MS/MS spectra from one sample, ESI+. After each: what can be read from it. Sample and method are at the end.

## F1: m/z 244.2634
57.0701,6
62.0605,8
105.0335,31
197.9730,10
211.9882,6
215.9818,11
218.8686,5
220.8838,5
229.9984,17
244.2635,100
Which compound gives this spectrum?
Ion C15H34NO+, likely [M+H]+ of C15H33NO; structure open. The spectrum may be mixed. It comes off at 17.8 min. Energy setting: 32.

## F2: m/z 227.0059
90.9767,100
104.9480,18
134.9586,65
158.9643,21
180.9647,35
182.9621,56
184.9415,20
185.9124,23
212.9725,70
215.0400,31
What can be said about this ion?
Likely inorganic or metal-containing ion. The spectrum may be mixed. It comes off at 17.8 min. Energy setting: 32.

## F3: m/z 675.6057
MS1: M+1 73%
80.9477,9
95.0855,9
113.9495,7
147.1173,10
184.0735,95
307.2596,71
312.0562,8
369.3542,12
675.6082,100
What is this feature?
Small ions: 147.1173 C11H15+, 95.0855 C7H11+. It comes off at 17.8 min. Energy setting: 32.

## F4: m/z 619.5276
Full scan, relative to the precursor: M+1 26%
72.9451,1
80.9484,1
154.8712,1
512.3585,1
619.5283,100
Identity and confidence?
Likely inorganic or metal-containing ion. It comes off at 17.8 min. Energy setting: 32.

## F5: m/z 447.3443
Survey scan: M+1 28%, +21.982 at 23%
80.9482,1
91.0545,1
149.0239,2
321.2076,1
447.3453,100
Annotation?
The ion is C26H48NaO4+. It comes off at 17.8 min. Energy setting: 32.

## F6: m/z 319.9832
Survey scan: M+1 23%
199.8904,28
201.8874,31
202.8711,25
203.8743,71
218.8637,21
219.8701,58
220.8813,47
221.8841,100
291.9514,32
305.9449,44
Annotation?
Likely inorganic or metal-containing ion. It comes off at 17.8 min. Energy setting: 32.

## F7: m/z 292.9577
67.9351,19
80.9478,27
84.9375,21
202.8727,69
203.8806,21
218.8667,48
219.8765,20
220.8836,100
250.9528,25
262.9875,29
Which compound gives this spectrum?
Likely inorganic or metal-containing ion. It comes off at 17.8 min. Energy setting: 32.

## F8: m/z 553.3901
263.1989,5 (C15H28NaO2+)
302.7701,6
313.1809,100 (C15H30NaO3S+)
313.2642,5
Which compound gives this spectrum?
Tentative composition C30H58NaO5S+. This scan alone may not settle the call. The spectrum may be mixed. It comes off at 17.8 min. Energy setting: 32.
Candidates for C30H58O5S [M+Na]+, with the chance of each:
- Didodecyl 3,3'-sulphinylbispropionate, CCCCCCCCCCCCOC(=O)CC[S+]([O-])CCC(=O)OCCCCCCCCCCCC, p=0.24
- something else, p=0.76

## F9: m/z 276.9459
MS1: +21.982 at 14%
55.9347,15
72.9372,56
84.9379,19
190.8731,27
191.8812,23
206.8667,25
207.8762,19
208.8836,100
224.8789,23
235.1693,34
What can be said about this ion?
Likely inorganic or metal-containing ion. It comes off at 17.8 min. Energy setting: 32.

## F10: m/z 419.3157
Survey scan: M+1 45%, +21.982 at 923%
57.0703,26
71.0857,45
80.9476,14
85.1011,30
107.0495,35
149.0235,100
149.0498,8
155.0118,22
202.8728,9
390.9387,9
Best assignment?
Tentative formulas, best first: C26H43O4+, score 0.87. The first would be C26H42O4 as [M+H]+. If C26H43O4+: peaks explained: 149.0235 C8H5O3+, 107.0495 C7H7O+, 85.1011 C6H13+, 71.0857 C5H11+, 57.0703 C4H9+. It comes off at 17.8 min. Energy setting: 32.

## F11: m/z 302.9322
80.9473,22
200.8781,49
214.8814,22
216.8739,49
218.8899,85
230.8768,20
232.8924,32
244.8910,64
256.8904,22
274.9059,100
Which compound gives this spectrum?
Likely inorganic or metal-containing ion. The spectrum may be mixed. It comes off at 17.8 min. Energy setting: 32.

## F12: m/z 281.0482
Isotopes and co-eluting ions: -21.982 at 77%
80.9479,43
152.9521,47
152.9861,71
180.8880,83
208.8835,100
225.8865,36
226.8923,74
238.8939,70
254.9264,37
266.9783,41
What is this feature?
Likely inorganic or metal-containing ion. It comes off at 17.8 min. Energy setting: 32.

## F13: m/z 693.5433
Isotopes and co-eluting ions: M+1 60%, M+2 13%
57.0702,1 (C4H9+)
77.0545,3
77.0658,1
95.0854,1 (C7H11+)
341.3038,3
353.2445,4 (C22H34NaO2+)
363.2898,1 (C23H39O3+)
387.2898,1 (C25H39O3+)
409.2729,2 (C25H38NaO3+)
693.5428,100 (C43H74NaO5+ precursor)
What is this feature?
Tentative composition C43H74NaO5+. It comes off at 17.8 min. Energy setting: 32.

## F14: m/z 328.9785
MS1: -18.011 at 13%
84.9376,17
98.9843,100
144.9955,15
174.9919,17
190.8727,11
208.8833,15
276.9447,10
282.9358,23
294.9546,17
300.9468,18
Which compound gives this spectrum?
Likely inorganic or metal-containing ion. It comes off at 17.8 min. Energy setting: 32.

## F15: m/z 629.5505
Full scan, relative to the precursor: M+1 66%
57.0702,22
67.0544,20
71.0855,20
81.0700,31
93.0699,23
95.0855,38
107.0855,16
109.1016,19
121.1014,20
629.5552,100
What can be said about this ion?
Tentative formulas, best first: C41H73O4+, score 0.80. The first would be C41H72O4 as [M+H]+. If C41H73O4+: fragment formulas: 121.1014 C9H13+, 109.1016 C8H13+, 107.0855 C8H11+, 95.0855 C7H11+, 93.0699 C7H9+, 81.0700 C6H9+, 71.0855 C5H11+, 67.0544 C5H7+, 57.0702 C4H9+. It comes off at 17.8 min. Energy setting: 32.

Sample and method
MS platform: Thermo Q Exactive HF-X Orbitrap
Preparation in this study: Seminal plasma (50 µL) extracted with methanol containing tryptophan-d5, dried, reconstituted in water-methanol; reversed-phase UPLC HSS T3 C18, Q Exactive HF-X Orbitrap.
Run type: pooled QC
Run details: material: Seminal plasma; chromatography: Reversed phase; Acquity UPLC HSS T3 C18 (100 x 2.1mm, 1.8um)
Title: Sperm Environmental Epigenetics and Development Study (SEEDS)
